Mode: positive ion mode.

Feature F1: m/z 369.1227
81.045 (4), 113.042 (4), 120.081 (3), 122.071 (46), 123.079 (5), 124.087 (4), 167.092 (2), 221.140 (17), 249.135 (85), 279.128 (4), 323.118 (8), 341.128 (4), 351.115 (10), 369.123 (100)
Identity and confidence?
Candidate ion formulas, none certain: C15H21N4O5S+, score 0.55. Top candidate: [M+H]+ of C15H20N4O5S. Under C15H21N4O5S+: main product ions: 341.128 C14H21N4O4S+, 323.118 C14H19N4O3S+, 279.128 C13H19N4OS+, 249.135 C12H17N4O2+, 221.140 C11H17N4O+, 124.087 C6H10N3+, 122.071 C6H8N3+, 113.042 C6H9S+, 81.045 C4H5N2+. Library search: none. Eluted at 1.4 min.

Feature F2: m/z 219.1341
83.049 (6, C5H7O+ (C4H12N2O3 lost)), 86.060 (5, C4H8NO+ (C5H11NO3 lost)), 86.097 (75, C5H12N+ (C4H7NO4 lost)), 87.055 (7, C3H7N2O+ (C6H12O3 lost)), 97.065 (23, C6H9O+ (C3H10N2O3 lost)), 101.060 (15, C5H9O2+ (C4H10N2O2 lost)), 102.055 (10, C4H8NO2+ (C5H11NO2 lost)), 109.028 (5, C6H5O2+ (C3H14N2O2 lost)), 114.055 (28, C5H8NO2+ (C4H11NO2 lost)), 125.060 (12, C7H9O2+ (C2H10N2O2 lost)), 132.102 (100, C6H14NO2+ (C3H5NO2 lost)), 155.032 (9), 173.129 (70, C8H17N2O2+ (CH2O2 lost)), 174.076 (76, C7H12NO4+ (C2H7N lost)), 174.132 (5), 201.073 (5), 201.123 (15, C9H17N2O3+ (H2O lost)), 203.144 (10)
Best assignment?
Likely formula C9H18N2O4 ([M+H]+, ion C9H19N2O4+). This scan alone may not settle the call. (p = 0.77). Eluted at 1.4 min.

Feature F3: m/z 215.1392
86.097 (3), 102.055 (2), 116.071 (100, C5H10NO2+ (C5H9NO lost)), 173.092 (2), 187.108 (4), 215.139 (13, C10H19N2O3+ precursor)
What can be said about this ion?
Ion formula probably C10H19N2O3+. The call may need more than this one scan. (p = 0.71). Eluted at 1.1 min.

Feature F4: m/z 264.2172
83.049 (5, C5H7O+ (C8H23NO3 lost)), 85.029 (3, C4H5O2+ (C9H25NO2 lost)), 86.060 (2, C4H8NO+ (C9H22O3 lost)), 88.076 (4, C4H10NO+ (C9H20O3 lost)), 104.071 (5, C4H10NO2+ (C9H20O2 lost)), 111.044 (6, C6H7O2+ (C7H23NO2 lost)), 114.091 (2, C6H12NO+ (C7H18O3 lost)), 126.055 (2), 128.071 (3, C6H10NO2+ (C7H20O2 lost)), 129.055 (3, C6H9O3+ (C7H21NO lost)), 132.102 (10, C6H14NO2+ (C7H16O2 lost)), 144.066 (3), 150.113 (16, C6H16NO3+ (C7H14O lost)), 182.082 (2), 214.108 (2), 220.191 (4, C11H26NO3+ (C2H4O lost)), 232.118 (6), 264.217 (100, C13H30NO4+ precursor)
Which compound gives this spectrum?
Ion formula probably C13H30NO4+. (p = 0.66). Eluted at 1.2 min.

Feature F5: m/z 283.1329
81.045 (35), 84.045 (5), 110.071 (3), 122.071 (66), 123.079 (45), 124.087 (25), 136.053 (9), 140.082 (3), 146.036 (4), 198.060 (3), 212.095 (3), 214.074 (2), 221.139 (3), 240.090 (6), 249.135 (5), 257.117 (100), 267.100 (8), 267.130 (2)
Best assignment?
Low-mass fragments fit 124.087 C6H10N3+, 122.071 C6H8N3+, 81.045 C4H5N2+. No formula scored well. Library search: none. Eluted at 1.6 min.

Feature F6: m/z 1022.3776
85.029 (100, C4H5O2+), 91.039 (6, C3H7O3+), 97.029 (25, C5H5O2+), 99.044 (5, C5H7O2+), 109.029 (11, C6H5O2+), 127.039 (52, C6H7O3+), 145.050 (97, C6H9O4+), 163.060 (25, C6H11O5+), 271.082 (3), 289.093 (3), 325.113 (44, C12H21O10+)
Best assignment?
Likely formula C37H64O31 ([M+NH4]+, ion C37H68NO31+). (p = 0.74). Eluted at 1.3 min.
Chance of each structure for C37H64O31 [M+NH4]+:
COCC1OC(OC2C(CO)OC(OC3C(CO)OC(OCC4OC(OC5C(CO)OC(OC6C(CO)OC(O)C(O)C6O)C(O)C5O)C(O)C(O)C4O)C(O)C3O)C(O)C2O)C(O)C(O)C1O (0.04)
COC1OC(COC2OC(COC3OC(COC4OC(CO)C(O)C(O)C4O)C(O)C(O)C3OC3OC(CO)C(O)C(O)C3O)C(O)C(O)C2OC2OC(CO)C(O)C(O)C2O)C(O)C(O)C1O (0.04)
COC1OC(COC2OC(COC3OC(COC4OC(CO)C(O)C(O)C4O)C(O)C(OC4OC(CO)C(O)C(O)C4O)C3O)C(O)C(O)C2O)C(O)C(OC2OC(CO)C(O)C(O)C2O)C1O (0.03)
not listed (0.89)

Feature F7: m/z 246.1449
86.097 (42, C5H12N+ (C5H8N2O4 lost)), 87.055 (41, C3H7N2O+ (C7H13NO3 lost)), 98.024 (12, C4H4NO2+ (C6H16N2O2 lost)), 110.024 (18, C5H4NO2+ (C5H16N2O2 lost)), 113.107 (10, C6H13N2+ (C4H7NO4 lost)), 124.040 (10, C6H6NO2+ (C4H14N2O2 lost)), 132.102 (22, C6H14NO2+ (C4H6N2O2 lost)), 141.102 (75, C7H13N2O+ (C3H7NO3 lost)), 143.118 (14, C7H15N2O+ (C3H5NO3 lost)), 155.118 (12, C8H15N2O+ (C2H5NO3 lost)), 166.086 (96, C9H12NO2+ (CH8N2O2 lost)), 183.114 (14), 187.108 (62, C8H15N2O3+ (C2H5NO lost)), 200.049 (12), 200.140 (28, C9H18N3O2+ (CH2O2 lost)), 212.092 (100), 229.119 (46, C10H17N2O4+ (NH3 lost)), 246.148 (23, C10H20N3O4+ precursor)
What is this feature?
Likely formula C10H19N3O4 ([M+H]+, ion C10H20N3O4+). Likely class: Carboxylic acids and derivatives. (p = 0.97). Eluted at 1.5 min.
Chance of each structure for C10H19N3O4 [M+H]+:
Asparaginyl-Isoleucine, CCC(C)C(NC(=O)C(N)CC(N)=O)C(=O)O (0.18)
Asn-Leu, CC(C)CC(NC(=O)C(N)CC(N)=O)C(=O)O (0.04)
not listed (0.78)

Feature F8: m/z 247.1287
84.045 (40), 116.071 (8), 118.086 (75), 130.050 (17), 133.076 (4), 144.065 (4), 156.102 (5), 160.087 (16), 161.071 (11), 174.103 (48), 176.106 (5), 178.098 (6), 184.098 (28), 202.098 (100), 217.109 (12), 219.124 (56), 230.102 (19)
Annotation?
Neutral losses: NH3 to 230.102, C5H7NO3 to 118.086. Low-mass fragments fit 174.103 C10H12N3+, 160.087 C9H10N3+, 156.102 C8H14NO2+, 130.050 C5H8NO3+, 118.086 C5H12NO2+, 116.071 C5H10NO2+, 84.045 C4H6NO+. Possible markers: 84.045 (glutamate or glutamine fragment). No formula scored well. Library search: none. Eluted at 1.3 min.

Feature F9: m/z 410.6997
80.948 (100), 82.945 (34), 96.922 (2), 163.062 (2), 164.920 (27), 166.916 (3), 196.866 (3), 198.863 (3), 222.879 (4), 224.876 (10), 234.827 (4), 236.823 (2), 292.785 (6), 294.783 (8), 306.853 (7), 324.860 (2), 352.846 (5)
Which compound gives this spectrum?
Reads as inorganic or metal-containing ion. (p = 0.80). Eluted at 0.8 min.

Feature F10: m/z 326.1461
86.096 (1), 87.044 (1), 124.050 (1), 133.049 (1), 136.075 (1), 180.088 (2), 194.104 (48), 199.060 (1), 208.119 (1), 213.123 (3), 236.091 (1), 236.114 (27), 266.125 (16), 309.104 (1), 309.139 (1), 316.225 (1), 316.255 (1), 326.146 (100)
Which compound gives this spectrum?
Neutral losses: C2H4O2 to 266.125, C5H8O4 to 194.104. No formula scored well. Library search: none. Eluted at 1.7 min.

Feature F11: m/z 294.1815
84.081 (100, C5H10N+), 101.107 (5, C5H13N2+ (C10H11NO3 lost)), 120.081 (8, C8H10N+ (C7H14N2O3 lost)), 129.102 (28, C6H13N2O+ (C9H11NO2 lost)), 130.086 (4, C6H12NO2+ (C9H12N2O lost)), 147.077 (3), 147.113 (9, C6H15N2O2+ (C9H9NO lost)), 262.130 (3), 277.155 (10, C15H21N2O3+ (NH3 lost)), 294.181 (19, C15H24N3O3+ precursor)
Best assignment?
[M+H]+ of C15H23N3O3; a weak lead is Lysylphenylalanine, NCCCCC(N)C(=O)NC(Cc1ccccc1)C(=O)O or something close to it. Likely class: Carboxylic acids and derivatives. (p = 0.59). Eluted at 1.1 min.
Chance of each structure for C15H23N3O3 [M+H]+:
Lysylphenylalanine, NCCCCC(N)C(=O)NC(Cc1ccccc1)C(=O)O (0.59)
phenylalanyllysine, NCCCCC(NC(=O)C(N)Cc1ccccc1)C(=O)O (0.06)
not listed (0.35)

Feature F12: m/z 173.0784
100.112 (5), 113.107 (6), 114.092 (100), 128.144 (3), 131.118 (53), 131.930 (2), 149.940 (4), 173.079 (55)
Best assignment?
Ion formula C6H14NaO4+; adduct and structure open. This ion alone may not settle the call. Some main peaks are unassigned, so the spectrum may be mixed. Eluted at 1.1 min.

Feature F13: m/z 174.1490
86.060 (35, C4H8NO+ (C5H12O lost)), 96.045 (11), 100.076 (3), 102.055 (60, C4H8NO2+ (C5H12 lost)), 112.076 (3), 114.055 (100), 114.091 (4), 115.076 (43, C6H11O2+ (C3H9N lost)), 115.094 (6), 124.039 (3), 128.071 (14), 132.066 (4), 132.122 (3), 142.050 (3), 146.061 (2), 146.081 (8), 156.066 (6), 174.149 (31, C9H20NO2+ precursor)
Identity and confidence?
Likely formula C9H19NO2 ([M+H]+, ion C9H20NO2+). (p = 0.90). Eluted at 1.0 min.
Chance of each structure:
Muscarine, CC1OC(C[N+](C)(C)C)CC1O as [M]+ (0.14)
Butyrylcholine, CCCC(=O)OCC[N+](C)(C)C as [M]+ (0.10)
methyl 4-(propylamino)pentanoate, CCCNC(C)CCC(=O)OC as [M+H]+ (0.03)
not listed (0.73)

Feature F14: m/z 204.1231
84.045 (8, C4H6NO+ (C5H12O3 lost)), 84.081 (2), 85.029 (100, C4H5O2+ (C5H13NO2 lost)), 85.084 (2), 98.060 (2), 114.055 (3), 126.055 (13, C6H8NO2+ (C3H10O2 lost)), 126.092 (3), 127.095 (6), 138.055 (21, C7H8NO2+ (C2H10O2 lost)), 142.086 (34, C7H12NO2+ (C2H6O2 lost)), 144.066 (7, C6H10NO3+ (C3H8O lost)), 144.102 (5, C7H14NO2+ (C2H4O2 lost)), 145.050 (17, C6H9O4+ (C3H9N lost)), 168.065 (2), 204.123 (52, C9H18NO4+ precursor)
Identity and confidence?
[M]+ of C9H18NO4; a weak lead is Acetylcarnitine, CC(=O)OC(CC(=O)O)C[N+](C)(C)C or something close to it. (p = 0.56). Eluted at 0.9 min.
Chance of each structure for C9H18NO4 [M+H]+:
Acetylcarnitine, CC(=O)OC(CC(=O)O)C[N+](C)(C)C (0.30)
not listed (0.70)

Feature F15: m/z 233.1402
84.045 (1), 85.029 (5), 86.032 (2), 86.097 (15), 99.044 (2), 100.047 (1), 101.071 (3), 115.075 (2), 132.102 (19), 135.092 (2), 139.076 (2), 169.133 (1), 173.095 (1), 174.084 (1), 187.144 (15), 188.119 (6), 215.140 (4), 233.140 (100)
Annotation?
Neutral losses: CH3NO to 188.119. Low-mass fragments fit 169.133 C9H17N2O+, 135.092 C8H11N2+, 115.075 C6H11O2+, 101.071 C4H9N2O+, 99.044 C5H7O2+, 86.097 C5H12N+, 85.029 C4H5O2+, 84.045 C4H6NO+. Possible markers: 86.097 (leucine or isoleucine immonium). No formula scored well. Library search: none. Eluted at 1.6 min.

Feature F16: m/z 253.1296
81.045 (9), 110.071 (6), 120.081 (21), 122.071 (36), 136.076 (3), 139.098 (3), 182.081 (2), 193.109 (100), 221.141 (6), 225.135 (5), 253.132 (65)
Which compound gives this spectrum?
Neutral losses: C2H4O2 to 193.109. Candidate ion formulas, none certain: C11H17N4O3+, score 0.69. Top candidate: [M+H]+ of C11H16N4O3. Under C11H17N4O3+: peaks explained: 225.135 C10H17N4O2+, 193.109 C9H13N4O+, 122.071 C6H8N3+, 120.081 C8H10N+, 110.071 C5H8N3+, 81.045 C4H5N2+. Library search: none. Eluted at 1.0 min.

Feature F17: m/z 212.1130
85.029 (100, C4H5O2+ (C3H13NO4 lost)), 91.039 (17, C3H7O3+ (C4H11NO3 lost)), 92.058 (8), 94.074 (9), 97.028 (25, C5H5O2+ (C2H13NO4 lost)), 106.073 (8), 109.028 (9, C6H5O2+ (CH13NO4 lost)), 127.039 (42, C6H7O3+ (CH11NO3 lost)), 133.101 (14), 134.105 (76), 145.050 (53, C6H9O4+ (CH9NO2 lost)), 148.120 (18), 151.112 (13), 152.115 (49), 156.074 (10), 163.060 (18, C6H11O5+ (CH7NO lost)), 179.981 (9), 194.127 (18)
Identity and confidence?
Likely formula C7H14O6 ([M+NH4]+, ion C7H18NO6+). Likely class: Organooxygen compounds. This scan alone may not settle the call. (p = 0.93). Eluted at 0.9 min.
Chance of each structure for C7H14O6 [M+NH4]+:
Methyl beta-galactoside, COC1OC(CO)C(O)C(O)C1O (0.46)
1-(5-hydroxy-4-methoxy-1,3-dioxan-2-yl)ethane-1,2-diol, COC1OC(C(O)CO)OCC1O (0.10)
not listed (0.44)

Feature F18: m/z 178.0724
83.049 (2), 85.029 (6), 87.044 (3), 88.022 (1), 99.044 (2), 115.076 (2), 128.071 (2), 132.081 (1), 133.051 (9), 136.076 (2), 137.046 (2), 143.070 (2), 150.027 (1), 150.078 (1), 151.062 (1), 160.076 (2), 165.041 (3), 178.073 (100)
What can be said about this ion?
Ion formula C7H8N5O+; adduct and structure open. This scan alone may not settle the call. Eluted at 1.2 min.

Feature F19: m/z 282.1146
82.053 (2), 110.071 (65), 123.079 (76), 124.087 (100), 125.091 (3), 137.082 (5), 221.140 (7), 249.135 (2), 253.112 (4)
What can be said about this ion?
No formula scored well. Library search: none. Eluted at 1.1 min.

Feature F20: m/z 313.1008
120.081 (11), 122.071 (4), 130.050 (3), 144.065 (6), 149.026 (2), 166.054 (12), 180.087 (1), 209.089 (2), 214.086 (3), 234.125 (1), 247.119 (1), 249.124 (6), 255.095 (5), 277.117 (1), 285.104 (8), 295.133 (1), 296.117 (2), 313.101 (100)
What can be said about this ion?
Low-mass fragments fit 144.065 C6H10NO3+, 130.050 C5H8NO3+, 122.071 C6H8N3+, 120.081 C8H10N+. Possible markers: 120.081 (phenylalanine immonium). No formula scored well. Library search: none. Eluted at 1.4 min.

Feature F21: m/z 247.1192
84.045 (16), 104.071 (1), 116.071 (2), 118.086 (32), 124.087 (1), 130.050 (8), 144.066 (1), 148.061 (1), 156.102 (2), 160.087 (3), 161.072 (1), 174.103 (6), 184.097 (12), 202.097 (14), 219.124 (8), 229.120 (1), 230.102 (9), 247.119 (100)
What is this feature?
Likely formula C12H14N4O2 ([M+H]+, ion C12H15N4O2+). Eluted at 1.3 min.

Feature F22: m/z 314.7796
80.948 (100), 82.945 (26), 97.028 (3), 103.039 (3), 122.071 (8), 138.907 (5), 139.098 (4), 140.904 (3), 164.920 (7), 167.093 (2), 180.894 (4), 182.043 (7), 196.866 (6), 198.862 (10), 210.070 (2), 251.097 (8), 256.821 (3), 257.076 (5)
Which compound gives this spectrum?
Reads as inorganic or metal-containing ion. (p = 0.80). Eluted at 0.8 min.

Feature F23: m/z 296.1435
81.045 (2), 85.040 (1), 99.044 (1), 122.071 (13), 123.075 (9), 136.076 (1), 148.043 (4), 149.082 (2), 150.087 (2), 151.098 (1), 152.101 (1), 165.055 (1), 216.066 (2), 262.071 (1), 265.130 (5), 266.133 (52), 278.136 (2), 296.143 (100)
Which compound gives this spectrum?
Neutral losses: CH2O to 266.133. Low-mass fragments fit 122.071 C6H8N3+. Candidate ion formulas, none certain: C14H22N3O2S+, score 0.41. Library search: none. Eluted at 1.1 min.

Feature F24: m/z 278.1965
87.081 (3, C5H11O+ (C8H17NO4 lost)), 88.076 (4, C4H10NO+ (C9H18O4 lost)), 97.065 (3, C6H9O+ (C7H19NO4 lost)), 111.044 (2, C6H7O2+ (C7H21NO3 lost)), 118.087 (2, C5H12NO2+ (C8H16O3 lost)), 129.091 (13, C7H13O2+ (C6H15NO3 lost)), 130.066 (4, C9H8N+ (C4H20O5 lost)), 132.102 (8, C6H14NO2+ (C7H14O3 lost)), 133.101 (2), 139.076 (3, C8H11O2+ (C5H17NO3 lost)), 150.113 (12, C6H16NO3+ (C7H12O2 lost)), 175.087 (4), 179.107 (2, C11H15O2+ (C2H13NO3 lost)), 216.160 (2, C11H22NO3+ (C2H6O2 lost)), 221.092 (4), 234.171 (4, C11H24NO4+ (C2H4O lost)), 246.135 (2), 278.197 (100, C13H28NO5+ precursor)
What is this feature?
Ion formula probably C13H28NO5+. (p = 0.57). Eluted at 1.6 min.

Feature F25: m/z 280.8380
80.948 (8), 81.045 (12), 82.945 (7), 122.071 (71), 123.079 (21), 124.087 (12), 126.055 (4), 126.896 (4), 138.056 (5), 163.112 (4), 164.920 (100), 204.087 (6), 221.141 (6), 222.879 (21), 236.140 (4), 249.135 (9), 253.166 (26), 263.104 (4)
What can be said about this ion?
No formula scored well. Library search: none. Eluted at 0.8 min.

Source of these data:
Species: Pseudo-nitzschia cuspidata
Mass spectrometer: Q Exactive
Method: Q Exactive
Treatment: jasmonic acid
Data set: 220420 PcuspJA EnvMetabOrbi
Keywords: Ocean
